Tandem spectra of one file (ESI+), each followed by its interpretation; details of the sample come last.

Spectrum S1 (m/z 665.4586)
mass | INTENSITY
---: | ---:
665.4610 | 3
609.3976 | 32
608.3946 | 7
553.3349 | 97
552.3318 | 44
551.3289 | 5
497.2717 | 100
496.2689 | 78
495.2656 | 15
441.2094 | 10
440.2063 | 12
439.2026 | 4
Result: Neutral losses: C4H8 to 609.3976. Ion formula probably C42H64O4P+. What was isolated is the M+2 isotope of that ion. Retention 58.8 min.

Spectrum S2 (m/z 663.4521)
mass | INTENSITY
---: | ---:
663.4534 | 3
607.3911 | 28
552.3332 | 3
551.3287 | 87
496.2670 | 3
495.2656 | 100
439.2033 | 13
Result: Neutral losses: C4H8 to 607.3911. Main product ions: 607.3911 C38H56O4P+, 551.3287 C34H48O4P+, 495.2656 C30H40O4P+, 439.2033 C26H32O4P+. [M+H]+ of C42H63O4P, probably Tris(2,4-di-tert-butylphenyl)phosphate, CC(C)(C)c1ccc(OP(=O)(Oc2ccc(C(C)(C)C)cc2C(C)(C)C)Oc2ccc(C(C)(C)C)cc2C(C)(C)C)c(C(C)(C)C)c1. Class: Organic phosphoric acids and derivatives. (p = 0.82). Retention 58.7 min.
Possible structures for C42H63O4P [M+H]+ (probability): Tris(2,4-di-tert-butylphenyl)phosphate, CC(C)(C)c1ccc(OP(=O)(Oc2ccc(C(C)(C)C)cc2C(C)(C)C)Oc2ccc(C(C)(C)C)cc2C(C)(C)C)c(C(C)(C)C)c1, p=0.82; other, p=0.18

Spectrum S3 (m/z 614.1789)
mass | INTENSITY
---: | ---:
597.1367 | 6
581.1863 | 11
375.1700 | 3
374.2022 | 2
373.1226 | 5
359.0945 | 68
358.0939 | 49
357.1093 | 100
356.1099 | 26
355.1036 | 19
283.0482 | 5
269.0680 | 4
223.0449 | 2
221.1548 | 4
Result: Tentative formulas, best first: C29H32N3O10S+, score 0.08. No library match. Retention 58.7 min.

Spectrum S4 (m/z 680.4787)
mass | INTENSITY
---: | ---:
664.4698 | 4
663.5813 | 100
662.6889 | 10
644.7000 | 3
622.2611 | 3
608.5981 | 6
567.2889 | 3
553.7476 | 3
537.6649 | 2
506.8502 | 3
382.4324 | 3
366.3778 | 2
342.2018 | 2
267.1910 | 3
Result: Ion formula probably C42H67NO4P+. Another ion of the same compound would help confirm this. Some main peaks are unassigned, so the spectrum may be mixed. Retention 58.8 min.

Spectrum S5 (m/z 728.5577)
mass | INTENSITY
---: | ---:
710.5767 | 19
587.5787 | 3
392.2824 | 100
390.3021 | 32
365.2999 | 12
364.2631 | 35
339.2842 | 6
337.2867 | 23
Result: Likely formula C41H78NO7P ([M+H]+, ion C41H79NO7P+). Class: Glycerophospholipids. A better scan would help confirm this. (p = 0.93). Retention 58.9 min.

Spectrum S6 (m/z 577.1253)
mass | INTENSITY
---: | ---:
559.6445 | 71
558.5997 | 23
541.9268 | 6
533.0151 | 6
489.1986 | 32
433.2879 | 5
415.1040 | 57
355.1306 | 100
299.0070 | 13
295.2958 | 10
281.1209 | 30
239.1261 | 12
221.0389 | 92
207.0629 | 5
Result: Likely siloxane background ion. A better scan would help confirm this. (p = 0.93). Retention 58.7 min.

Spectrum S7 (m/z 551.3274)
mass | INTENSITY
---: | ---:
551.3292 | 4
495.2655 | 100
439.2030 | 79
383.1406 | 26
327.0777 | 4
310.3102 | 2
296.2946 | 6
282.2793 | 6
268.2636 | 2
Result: Neutral losses: C4H8 to 495.2655. [M+H]+ of C34H47O4P; best candidate, uncertain: bis(2,4-ditert-butylphenyl) phenyl phosphate, CC(C)(C)c1ccc(OP(=O)(Oc2ccccc2)Oc2ccc(C(C)(C)C)cc2C(C)(C)C)c(C(C)(C)C)c1. Class: Organic phosphoric acids and derivatives. (p = 0.54). Retention 58.8 min.
Possible structures for C34H47O4P [M+H]+ (probability): bis(2,4-ditert-butylphenyl) phenyl phosphate, CC(C)(C)c1ccc(OP(=O)(Oc2ccccc2)Oc2ccc(C(C)(C)C)cc2C(C)(C)C)c(C(C)(C)C)c1, p=0.54; other, p=0.46

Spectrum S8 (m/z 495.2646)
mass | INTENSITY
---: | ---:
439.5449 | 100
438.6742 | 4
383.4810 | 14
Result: The ion is C30H40O4P+. A better scan would help confirm this. Some main peaks are unassigned, so the spectrum may be mixed. Retention 58.8 min.

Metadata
Organism: Homo sapiens
Mass spectrometer: LTQ Orbitrap Velos
Study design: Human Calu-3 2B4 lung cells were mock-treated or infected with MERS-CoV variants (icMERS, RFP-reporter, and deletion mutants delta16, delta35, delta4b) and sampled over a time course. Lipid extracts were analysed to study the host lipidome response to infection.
Treatment: MERS-CoV delta16 mutant infection
Time: 18 hours
Material: Calu-3 2B4 cells
Method: lipidomics, positive mode
Study: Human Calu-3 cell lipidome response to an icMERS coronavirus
